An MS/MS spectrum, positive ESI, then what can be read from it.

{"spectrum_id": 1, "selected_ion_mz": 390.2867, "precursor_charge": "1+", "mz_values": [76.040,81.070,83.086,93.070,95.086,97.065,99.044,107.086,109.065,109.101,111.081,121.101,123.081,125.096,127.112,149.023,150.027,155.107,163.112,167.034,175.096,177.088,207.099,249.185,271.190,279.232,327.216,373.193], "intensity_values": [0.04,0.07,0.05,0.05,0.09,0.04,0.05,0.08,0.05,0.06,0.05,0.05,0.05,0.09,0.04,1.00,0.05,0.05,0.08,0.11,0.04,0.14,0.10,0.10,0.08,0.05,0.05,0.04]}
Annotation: Composition C20H40NO6+; not identified further. A better scan would help confirm this. Eluted at 211 s.
Peaks:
  76.040 C2H6NO2+
  81.070 C6H9+
  83.086 C6H11+
  93.070 C7H9+
  95.086 C7H11+
  97.065 C6H9O+
  99.044 C5H7O2+
  107.086 C8H11+
  109.065 C7H9O+
  109.101 C8H13+
  111.081 C7H11O+
  121.101 C9H13+
  127.112 C8H15O+
  149.023 C8H5O3+
  155.107 C9H15O2+
  163.112 C11H15O+
  167.034 C8H7O4+
  175.096 C8H15O4+
  271.190 C15H27O4+
  279.232 C18H31O2+
  327.216 C18H31O5+ (C2H9NO lost)

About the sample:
Listed for the study as a whole: Homo sapiens, environmental samples
Acquired on: Orbitrap (Q-Exactive)
Preparation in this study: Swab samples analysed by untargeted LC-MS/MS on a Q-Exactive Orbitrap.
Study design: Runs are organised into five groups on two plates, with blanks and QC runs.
Material: swab
